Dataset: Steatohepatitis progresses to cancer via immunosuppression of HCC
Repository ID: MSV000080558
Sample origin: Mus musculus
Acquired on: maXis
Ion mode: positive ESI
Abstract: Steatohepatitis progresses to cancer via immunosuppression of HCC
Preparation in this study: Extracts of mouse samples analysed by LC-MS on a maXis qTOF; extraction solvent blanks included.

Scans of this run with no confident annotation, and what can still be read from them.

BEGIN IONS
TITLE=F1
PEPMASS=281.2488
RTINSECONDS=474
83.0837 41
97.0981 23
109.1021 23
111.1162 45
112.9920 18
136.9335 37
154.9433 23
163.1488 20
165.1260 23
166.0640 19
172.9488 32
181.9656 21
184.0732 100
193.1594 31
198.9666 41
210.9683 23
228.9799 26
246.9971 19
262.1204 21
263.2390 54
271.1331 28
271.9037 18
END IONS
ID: Small ions: 163.1488 C12H19+, 111.1162 C8H15+, 109.1021 C8H13+. No confident formula. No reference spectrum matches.

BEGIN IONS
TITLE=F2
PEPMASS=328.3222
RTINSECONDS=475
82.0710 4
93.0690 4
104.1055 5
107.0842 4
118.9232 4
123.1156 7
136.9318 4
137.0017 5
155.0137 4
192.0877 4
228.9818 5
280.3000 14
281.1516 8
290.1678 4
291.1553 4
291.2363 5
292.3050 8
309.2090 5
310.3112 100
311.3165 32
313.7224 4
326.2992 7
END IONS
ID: Losses from the precursor: H2O to 310.3112. Ion C20H42NO2+, likely [M+H]+ of C20H41NO2; structure open.
Candidates for C20H41NO2 [M+H]+, with the chance of each: 10% N,N-Dimethylsphingosine, CCCCCCCCCCCCCC=CC(O)C(CO)N(C)C; 90% other

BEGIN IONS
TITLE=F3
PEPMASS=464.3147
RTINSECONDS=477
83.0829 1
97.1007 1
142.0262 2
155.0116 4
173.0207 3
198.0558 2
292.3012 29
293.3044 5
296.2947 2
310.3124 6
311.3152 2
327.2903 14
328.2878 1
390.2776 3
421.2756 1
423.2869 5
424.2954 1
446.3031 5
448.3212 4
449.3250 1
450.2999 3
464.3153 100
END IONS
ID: Losses from the precursor: H2O to 446.3031. Tentatively the lipid LPE O-18:2 (C23H46NO6P, [M+H]+).

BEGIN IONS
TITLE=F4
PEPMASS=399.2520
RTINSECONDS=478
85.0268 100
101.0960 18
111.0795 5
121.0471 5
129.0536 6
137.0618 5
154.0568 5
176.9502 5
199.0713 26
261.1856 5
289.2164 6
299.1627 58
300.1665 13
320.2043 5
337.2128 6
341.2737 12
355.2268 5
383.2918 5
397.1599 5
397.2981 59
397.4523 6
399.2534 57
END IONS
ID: Best ion formula, uncertain: C18H40O7P+. Much of the strong signal is not assigned to this ion.

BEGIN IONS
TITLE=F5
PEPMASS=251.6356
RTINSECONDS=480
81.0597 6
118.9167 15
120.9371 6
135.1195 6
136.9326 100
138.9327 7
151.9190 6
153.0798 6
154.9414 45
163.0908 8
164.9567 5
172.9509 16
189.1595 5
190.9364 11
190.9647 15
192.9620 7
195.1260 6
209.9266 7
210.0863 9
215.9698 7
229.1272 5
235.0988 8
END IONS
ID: Reads as inorganic or metal-containing ion.

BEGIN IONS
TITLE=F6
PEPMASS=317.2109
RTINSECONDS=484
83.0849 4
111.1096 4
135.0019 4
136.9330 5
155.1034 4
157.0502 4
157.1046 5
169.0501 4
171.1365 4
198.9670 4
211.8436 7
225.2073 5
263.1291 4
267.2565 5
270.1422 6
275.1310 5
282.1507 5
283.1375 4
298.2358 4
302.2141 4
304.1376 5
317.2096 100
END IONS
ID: Best ion formula, uncertain: C20H29O3+. A better scan would help confirm this.

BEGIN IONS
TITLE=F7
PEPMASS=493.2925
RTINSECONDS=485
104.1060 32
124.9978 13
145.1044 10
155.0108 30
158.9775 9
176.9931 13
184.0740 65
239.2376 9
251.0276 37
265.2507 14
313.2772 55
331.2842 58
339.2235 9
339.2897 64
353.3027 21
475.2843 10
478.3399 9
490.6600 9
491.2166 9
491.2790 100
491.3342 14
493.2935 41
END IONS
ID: Small ions: 104.1060 C5H14NO+. No confident formula. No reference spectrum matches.

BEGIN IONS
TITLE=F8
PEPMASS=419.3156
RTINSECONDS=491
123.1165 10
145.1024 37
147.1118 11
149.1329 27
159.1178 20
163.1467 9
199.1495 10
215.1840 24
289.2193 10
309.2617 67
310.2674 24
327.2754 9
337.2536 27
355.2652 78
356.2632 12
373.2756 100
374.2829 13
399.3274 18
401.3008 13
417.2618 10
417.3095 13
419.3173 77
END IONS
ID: Ion C26H43O4+, likely [M+H]+ of C26H42O4; structure open. A better scan would help confirm this.
Candidates for C26H42O4 [M+H]+, with the chance of each: 11% CCOC(=O)CCC(C)C1CCC2C3CCC4CC(O)CCC4(C)C3CC(=O)C12C (in silico); 6% CC(=O)OC1CCC2(C)C(CCC3C2CCC2(C)C(C(C)CCC(=O)O)CCC32)C1; 3% COC(=O)CCC(C)C1CCC2C3CCC4CC(C=O)CCC4(C)C3CC(O)C12C; 80% other
